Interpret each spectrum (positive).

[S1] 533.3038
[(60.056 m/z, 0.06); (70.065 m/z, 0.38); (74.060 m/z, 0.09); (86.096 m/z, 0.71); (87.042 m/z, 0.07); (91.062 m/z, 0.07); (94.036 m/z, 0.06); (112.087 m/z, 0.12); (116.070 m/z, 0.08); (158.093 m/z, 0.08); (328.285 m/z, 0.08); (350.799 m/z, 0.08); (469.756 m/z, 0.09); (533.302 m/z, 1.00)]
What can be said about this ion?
Low-mass fragments fit 116.070 C5H10NO2+, 112.087 C5H10N3+, 86.096 C5H12N+, 74.060 C3H8NO+, 70.065 C4H8N+. Possible markers: 86.096 (leucine or isoleucine immonium), 70.065 (proline immonium). Elutes at 65 s.

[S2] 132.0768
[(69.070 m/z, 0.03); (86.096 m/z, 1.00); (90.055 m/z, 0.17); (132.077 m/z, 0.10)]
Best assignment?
Ion formula C4H10N3O2+; adduct and structure open. Much of the strong signal is not assigned to this ion. Elutes at 175 s.

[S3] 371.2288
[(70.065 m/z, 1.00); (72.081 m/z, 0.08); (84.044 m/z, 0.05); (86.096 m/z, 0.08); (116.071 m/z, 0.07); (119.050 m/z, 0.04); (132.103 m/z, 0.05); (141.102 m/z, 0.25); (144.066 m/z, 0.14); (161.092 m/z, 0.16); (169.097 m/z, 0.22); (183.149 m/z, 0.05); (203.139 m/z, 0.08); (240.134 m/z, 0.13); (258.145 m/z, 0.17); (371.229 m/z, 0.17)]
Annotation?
Likely formula C17H30N4O5 ([M+H]+, ion C17H31N4O5+). This scan alone may not settle the call. Confidence 0.89. Elutes at 213 s.
Annotated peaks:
m/z 371.229 precursor
m/z 258.145 C11H20N3O4+
m/z 240.134 C11H18N3O3+
m/z 203.139 C9H19N2O3+
m/z 183.149 C10H19N2O+
m/z 169.097 C8H13N2O2+
m/z 161.092 C6H13N2O3+
m/z 144.066 C6H10NO3+
m/z 141.102 C7H13N2O+
m/z 119.050 C8H7O+
m/z 116.071 C5H10NO2+
m/z 86.096 C5H12N+
m/z 84.044 C4H6NO+
m/z 72.081 C4H10N+
m/z 70.065 C4H8N+

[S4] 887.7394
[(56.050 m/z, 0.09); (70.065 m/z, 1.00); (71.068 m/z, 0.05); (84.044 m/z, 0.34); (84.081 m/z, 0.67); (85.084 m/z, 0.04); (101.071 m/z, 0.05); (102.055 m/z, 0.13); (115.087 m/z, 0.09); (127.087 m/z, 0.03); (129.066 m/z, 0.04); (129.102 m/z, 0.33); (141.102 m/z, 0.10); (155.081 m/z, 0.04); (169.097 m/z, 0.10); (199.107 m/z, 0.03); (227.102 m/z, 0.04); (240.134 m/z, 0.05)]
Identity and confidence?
Low-mass fragments fit 169.097 C8H13N2O2+, 141.102 C7H13N2O+, 129.102 C6H13N2O+, 115.087 C5H11N2O+, 102.055 C4H8NO2+, 84.081 C5H10N+, 84.044 C4H6NO+, 70.065 C4H8N+, 56.050 C3H6N+. Possible markers: 84.081 (lysine or pipecolate immonium), 84.044 (glutamate or glutamine fragment), 70.065 (proline immonium). Elutes at 223 s.

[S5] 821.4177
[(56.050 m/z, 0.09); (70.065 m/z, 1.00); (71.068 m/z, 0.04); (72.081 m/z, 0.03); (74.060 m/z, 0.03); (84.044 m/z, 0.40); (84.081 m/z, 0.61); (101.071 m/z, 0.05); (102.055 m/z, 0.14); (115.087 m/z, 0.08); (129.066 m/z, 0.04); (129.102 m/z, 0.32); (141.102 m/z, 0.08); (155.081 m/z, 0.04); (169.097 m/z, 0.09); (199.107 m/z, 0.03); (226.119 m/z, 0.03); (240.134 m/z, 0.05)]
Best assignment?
Low-mass fragments fit 169.097 C8H13N2O2+, 141.102 C7H13N2O+, 129.102 C6H13N2O+, 115.087 C5H11N2O+, 102.055 C4H8NO2+, 101.071 C4H9N2O+, 84.081 C5H10N+, 84.044 C4H6NO+, 70.065 C4H8N+, 56.050 C3H6N+. Possible markers: 84.081 (lysine or pipecolate immonium), 84.044 (glutamate or glutamine fragment), 70.065 (proline immonium). Elutes at 224 s.

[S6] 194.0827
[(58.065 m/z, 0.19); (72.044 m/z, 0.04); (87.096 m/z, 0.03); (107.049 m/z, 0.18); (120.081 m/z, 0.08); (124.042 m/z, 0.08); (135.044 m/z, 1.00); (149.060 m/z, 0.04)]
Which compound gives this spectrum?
Low-mass fragments fit 120.081 C8H10N+, 107.049 C7H7O+, 58.065 C3H8N+. Elutes at 171 s.

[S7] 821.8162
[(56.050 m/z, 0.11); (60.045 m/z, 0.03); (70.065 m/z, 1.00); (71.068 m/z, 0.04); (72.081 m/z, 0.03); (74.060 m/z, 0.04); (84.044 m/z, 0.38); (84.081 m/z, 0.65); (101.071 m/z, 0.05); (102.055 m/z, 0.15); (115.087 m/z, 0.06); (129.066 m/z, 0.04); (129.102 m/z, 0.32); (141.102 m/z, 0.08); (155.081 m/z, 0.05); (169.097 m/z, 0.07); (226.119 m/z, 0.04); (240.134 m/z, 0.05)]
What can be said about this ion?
Low-mass fragments fit 169.097 C8H13N2O2+, 141.102 C7H13N2O+, 129.102 C6H13N2O+, 115.087 C5H11N2O+, 102.055 C4H8NO2+, 101.071 C4H9N2O+, 84.081 C5H10N+, 84.044 C4H6NO+, 70.065 C4H8N+, 56.050 C3H6N+. Possible markers: 84.081 (lysine or pipecolate immonium), 84.044 (glutamate or glutamine fragment), 70.065 (proline immonium). Elutes at 222 s.

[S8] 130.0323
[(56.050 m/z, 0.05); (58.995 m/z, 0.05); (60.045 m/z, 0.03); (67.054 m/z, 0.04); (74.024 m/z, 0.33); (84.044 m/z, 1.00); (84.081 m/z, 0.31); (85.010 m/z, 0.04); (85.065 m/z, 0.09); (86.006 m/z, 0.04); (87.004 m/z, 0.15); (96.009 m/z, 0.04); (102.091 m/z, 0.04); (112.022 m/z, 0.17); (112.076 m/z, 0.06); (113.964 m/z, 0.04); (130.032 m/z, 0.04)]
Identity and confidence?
Precursor loses H2O to 112.022. Low-mass fragments fit 84.044 C4H6NO+, 56.050 C3H6N+. Possible markers: 84.044 (glutamate or glutamine fragment). Elutes at 67 s.

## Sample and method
Organism: Mus musculus
MS platform: Q Exactive
Material: feces
Extract: 70% methanol
Genotype: Baat knockout
Dataset: BAAT knockout mouse metabolome
Accession: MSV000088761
